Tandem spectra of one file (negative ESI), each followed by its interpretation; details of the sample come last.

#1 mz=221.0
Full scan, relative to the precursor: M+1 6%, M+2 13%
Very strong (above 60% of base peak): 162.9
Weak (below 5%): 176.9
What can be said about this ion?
Composition C8H5Cl2O3-; not identified further. What was isolated is the M+2 isotope of that ion. RT = 2260 s CE 35.

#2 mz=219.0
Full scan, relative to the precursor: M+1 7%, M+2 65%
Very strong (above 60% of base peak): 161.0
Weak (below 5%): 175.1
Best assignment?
Best ion formula, uncertain: C8H5Cl2O3-. A better scan would help confirm this. RT = 2262 s CE 35.

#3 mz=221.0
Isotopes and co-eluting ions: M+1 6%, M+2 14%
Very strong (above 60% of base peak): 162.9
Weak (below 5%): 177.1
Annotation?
Composition C8H5Cl2O3-; not identified further. What was isolated is the M+2 isotope of that ion. RT = 2262 s CE 35.

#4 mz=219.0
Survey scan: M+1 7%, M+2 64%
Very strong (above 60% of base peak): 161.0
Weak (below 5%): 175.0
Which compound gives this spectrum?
Composition C8H5Cl2O3-; not identified further. RT = 2264 s CE 35.

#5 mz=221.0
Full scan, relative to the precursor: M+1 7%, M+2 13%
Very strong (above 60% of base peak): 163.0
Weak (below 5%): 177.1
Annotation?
Composition C8H5Cl2O3-; not identified further. What was isolated is the M+2 isotope of that ion. RT = 2264 s CE 35.

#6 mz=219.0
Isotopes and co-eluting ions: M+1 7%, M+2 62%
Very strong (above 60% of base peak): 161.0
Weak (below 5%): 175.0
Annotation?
Composition C8H5Cl2O3-; not identified further. RT = 2265 s CE 35.

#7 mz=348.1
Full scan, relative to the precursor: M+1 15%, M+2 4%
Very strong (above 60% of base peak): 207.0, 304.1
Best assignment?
Best ion formula, uncertain: C16H18N3O4S-. A better scan would help confirm this. RT = 2265 s CE 35.

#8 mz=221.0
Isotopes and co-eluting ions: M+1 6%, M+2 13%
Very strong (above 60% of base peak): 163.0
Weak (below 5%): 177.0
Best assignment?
Composition C8H5Cl2O3-; not identified further. What was isolated is the M+2 isotope of that ion. RT = 2266 s CE 35.

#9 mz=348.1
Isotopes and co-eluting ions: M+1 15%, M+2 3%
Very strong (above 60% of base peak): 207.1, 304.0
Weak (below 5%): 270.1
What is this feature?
Best ion formula, uncertain: C16H18N3O4S-. A better scan would help confirm this. RT = 2267 s CE 35.

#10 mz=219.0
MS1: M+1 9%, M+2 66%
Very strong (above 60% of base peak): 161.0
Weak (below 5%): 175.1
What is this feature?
Best ion formula, uncertain: C8H5Cl2O3-. RT = 2267 s CE 35.

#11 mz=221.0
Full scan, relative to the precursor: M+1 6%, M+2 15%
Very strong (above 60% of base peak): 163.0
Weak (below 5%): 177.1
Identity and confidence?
Composition C8H5Cl2O3-; not identified further. What was isolated is the M+2 isotope of that ion. RT = 2268 s CE 35.

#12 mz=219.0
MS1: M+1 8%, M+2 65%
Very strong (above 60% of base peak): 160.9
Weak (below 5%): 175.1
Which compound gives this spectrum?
Composition C8H5Cl2O3-; not identified further. A better scan would help confirm this. RT = 2269 s CE 35.

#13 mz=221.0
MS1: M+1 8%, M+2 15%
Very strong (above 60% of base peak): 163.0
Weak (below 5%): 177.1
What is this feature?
Best ion formula, uncertain: C8H5Cl2O3-. What was isolated is the M+2 isotope of that ion. RT = 2269 s CE 35.

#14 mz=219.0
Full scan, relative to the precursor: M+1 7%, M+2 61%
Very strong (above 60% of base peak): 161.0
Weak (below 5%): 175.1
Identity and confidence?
Best ion formula, uncertain: C8H5Cl2O3-. RT = 2271 s CE 35.

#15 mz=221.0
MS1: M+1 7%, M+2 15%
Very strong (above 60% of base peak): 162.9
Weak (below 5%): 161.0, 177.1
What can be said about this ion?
Composition C8H5Cl2O3-; not identified further. What was isolated is the M+2 isotope of that ion. RT = 2271 s CE 35.

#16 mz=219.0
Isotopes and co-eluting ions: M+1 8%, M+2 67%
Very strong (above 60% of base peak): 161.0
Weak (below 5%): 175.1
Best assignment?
Composition C8H5Cl2O3-; not identified further. A better scan would help confirm this. RT = 2272 s CE 35.

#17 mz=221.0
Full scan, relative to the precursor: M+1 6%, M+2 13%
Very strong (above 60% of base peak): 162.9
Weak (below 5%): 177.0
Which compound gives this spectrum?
Composition C8H5Cl2O3-; not identified further. What was isolated is the M+2 isotope of that ion. RT = 2273 s CE 35.

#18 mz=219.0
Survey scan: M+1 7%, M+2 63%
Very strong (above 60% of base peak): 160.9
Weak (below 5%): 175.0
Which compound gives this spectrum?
Tentatively 2,4-Dichlorophenoxyacetic acid, O=C(O)COc1ccc(Cl)cc1Cl (C8H6Cl2O3, [M-H]-). RT = 2274 s CE 35.

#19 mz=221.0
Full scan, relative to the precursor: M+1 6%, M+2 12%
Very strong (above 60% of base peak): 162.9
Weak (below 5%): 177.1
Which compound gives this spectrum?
Composition C8H5Cl2O3-; not identified further. What was isolated is the M+2 isotope of that ion. RT = 2275 s CE 35.

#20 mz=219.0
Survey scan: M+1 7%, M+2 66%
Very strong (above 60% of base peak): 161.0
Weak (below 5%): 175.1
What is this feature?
[M-H]- of C8H6Cl2O3, probably 2,4-Dichlorophenoxyacetic acid, O=C(O)COc1ccc(Cl)cc1Cl. Class: Benzene and substituted derivatives. Confidence 0.74. RT = 2276 s CE 35.
Possible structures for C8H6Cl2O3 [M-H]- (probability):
2,4-Dichlorophenoxyacetic acid, O=C(O)COc1ccc(Cl)cc1Cl: 0.74
not listed: 0.26

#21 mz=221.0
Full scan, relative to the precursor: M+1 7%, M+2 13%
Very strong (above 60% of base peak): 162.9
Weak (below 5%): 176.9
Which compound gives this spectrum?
Composition C8H5Cl2O3-; not identified further. What was isolated is the M+2 isotope of that ion. RT = 2276 s CE 35.

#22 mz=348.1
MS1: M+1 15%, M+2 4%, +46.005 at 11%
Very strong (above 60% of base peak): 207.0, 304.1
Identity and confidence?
Tentatively Ampicillin, CC1(C)SC2C(NC(=O)C(N)c3ccccc3)C(=O)N2C1C(=O)O or a related isomer (C16H19N3O4S, [M-H]-). A better scan would help confirm this. Confidence 0.56. RT = 2277 s CE 35.
Possible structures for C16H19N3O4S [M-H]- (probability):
Ampicillin, CC1(C)SC2C(NC(=O)C(N)c3ccccc3)C(=O)N2C1C(=O)O: 0.56
CC1(C)SC2CN(NC(=O)Cc3ccccc3)C(=O)N2C1C(=O)O: 0.06
Penicillin T, CC1(C)SC2C(NC(=O)Cc3ccc(N)cc3)C(=O)N2C1C(=O)O: 0.06
cephradine, CC1=C(C(=O)O)N2C(=O)C(NC(=O)C(N)C3=CCC=CC3)C2SC1: 0.04
not listed: 0.28

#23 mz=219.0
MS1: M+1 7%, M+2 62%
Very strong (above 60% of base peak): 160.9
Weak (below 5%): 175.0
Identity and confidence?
Composition C8H5Cl2O3-; not identified further. A better scan would help confirm this. RT = 2278 s CE 35.

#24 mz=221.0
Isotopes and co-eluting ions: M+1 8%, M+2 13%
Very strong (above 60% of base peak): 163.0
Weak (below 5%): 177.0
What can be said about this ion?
Composition C8H5Cl2O3-; not identified further. What was isolated is the M+2 isotope of that ion. RT = 2278 s CE 35.

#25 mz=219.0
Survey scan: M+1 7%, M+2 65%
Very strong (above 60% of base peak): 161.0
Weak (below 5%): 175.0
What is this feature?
Composition C8H5Cl2O3-; not identified further. RT = 2280 s CE 35.

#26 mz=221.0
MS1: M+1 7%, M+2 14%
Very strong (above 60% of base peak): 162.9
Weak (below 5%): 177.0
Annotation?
Tentatively 2,4-Dichlorophenoxyacetic acid, O=C(O)COc1ccc(Cl)cc1Cl (C8H6Cl2O3, [M-H]-). Class: Benzene and substituted derivatives. What was isolated is the M+2 isotope of that ion. Confidence 0.61. RT = 2280 s CE 35.

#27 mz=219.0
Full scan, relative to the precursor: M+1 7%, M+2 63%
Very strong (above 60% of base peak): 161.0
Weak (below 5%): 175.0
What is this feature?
Best ion formula, uncertain: C8H5Cl2O3-. A better scan would help confirm this. RT = 2281 s CE 35.

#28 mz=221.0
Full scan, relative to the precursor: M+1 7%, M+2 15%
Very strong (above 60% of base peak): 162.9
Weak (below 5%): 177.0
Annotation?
Tentatively 2,4-Dichlorophenoxyacetic acid, O=C(O)COc1ccc(Cl)cc1Cl (C8H6Cl2O3, [M-H]-). Class: Benzene and substituted derivatives. What was isolated is the M+2 isotope of that ion. Confidence 0.60. RT = 2282 s CE 35.

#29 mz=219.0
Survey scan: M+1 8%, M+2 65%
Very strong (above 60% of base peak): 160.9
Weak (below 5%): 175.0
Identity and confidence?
Best ion formula, uncertain: C8H5Cl2O3-. A better scan would help confirm this. RT = 2283 s CE 35.

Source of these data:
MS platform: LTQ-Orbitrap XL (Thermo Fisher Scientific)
Sample metadata: blank injection
Data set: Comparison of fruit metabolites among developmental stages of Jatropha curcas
